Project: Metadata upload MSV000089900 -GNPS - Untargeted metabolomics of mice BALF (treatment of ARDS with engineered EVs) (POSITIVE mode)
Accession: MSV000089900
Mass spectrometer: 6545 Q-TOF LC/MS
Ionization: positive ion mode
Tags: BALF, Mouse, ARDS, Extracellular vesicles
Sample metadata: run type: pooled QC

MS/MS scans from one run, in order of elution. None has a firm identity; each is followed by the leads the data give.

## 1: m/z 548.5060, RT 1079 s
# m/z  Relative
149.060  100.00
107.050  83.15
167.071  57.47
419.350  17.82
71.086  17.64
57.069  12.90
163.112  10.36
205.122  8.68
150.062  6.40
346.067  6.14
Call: [M+NH4]+ of C35H62O3; probably Irganox 1076, CCCCCCCCCCCCCCCCCCOC(=O)CCc1cc(C(C)(C)C)c(O)c(C(C)(C)C)c1 or a near isomer. Class: Fatty Acyls.
Annotated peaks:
- 205.122 C13H17O2+
- 167.071 C9H11O3+
- 163.112 C11H15O+
- 149.060 C9H9O2+
- 107.050 C7H7O+
- 71.086 C5H11+
- 57.069 C4H9+
Chance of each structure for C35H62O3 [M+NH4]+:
- 0.80 Irganox 1076, CCCCCCCCCCCCCCCCCCOC(=O)CCc1cc(C(C)(C)C)c(O)c(C(C)(C)C)c1
- 0.20 not listed

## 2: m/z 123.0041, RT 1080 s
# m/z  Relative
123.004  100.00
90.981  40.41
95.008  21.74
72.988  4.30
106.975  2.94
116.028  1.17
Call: Likely inorganic or metal-containing ion. A better scan would help confirm this.

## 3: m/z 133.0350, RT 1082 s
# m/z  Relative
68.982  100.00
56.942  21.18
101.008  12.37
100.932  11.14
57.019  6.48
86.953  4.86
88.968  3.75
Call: Probably not a sample metabolite as such: magnesium adduct ion, MgC3H9O4+.

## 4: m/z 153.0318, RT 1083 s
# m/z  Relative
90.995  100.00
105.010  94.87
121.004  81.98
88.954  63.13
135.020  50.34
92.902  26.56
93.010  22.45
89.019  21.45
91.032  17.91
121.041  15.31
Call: Tentative composition C4H10O4P+.
Annotated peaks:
- 135.020 C4H8O3P+ loss of H2O
- 121.004 C3H6O3P+ loss of CH4O

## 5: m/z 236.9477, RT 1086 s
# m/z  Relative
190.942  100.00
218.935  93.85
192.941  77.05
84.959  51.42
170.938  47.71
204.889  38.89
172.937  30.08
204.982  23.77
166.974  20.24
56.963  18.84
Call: Ion C6H3Cl2N2O4+, likely [M+H]+ of C6H2Cl2N2O4; structure open. Some main peaks are unassigned, so the spectrum may be mixed.

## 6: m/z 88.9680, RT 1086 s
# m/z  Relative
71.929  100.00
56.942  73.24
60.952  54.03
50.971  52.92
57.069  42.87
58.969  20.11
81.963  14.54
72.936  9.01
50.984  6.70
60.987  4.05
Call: Likely inorganic or metal-containing ion. A better scan would help confirm this.

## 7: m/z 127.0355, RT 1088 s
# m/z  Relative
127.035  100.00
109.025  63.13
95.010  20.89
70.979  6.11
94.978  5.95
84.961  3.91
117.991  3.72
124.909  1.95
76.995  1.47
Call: Neutral losses: H2O to 109.025, CH4O to 95.010.

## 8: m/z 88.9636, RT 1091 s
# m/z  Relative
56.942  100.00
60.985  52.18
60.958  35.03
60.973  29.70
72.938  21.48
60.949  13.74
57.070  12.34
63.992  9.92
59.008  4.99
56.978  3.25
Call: Likely inorganic or metal-containing ion.
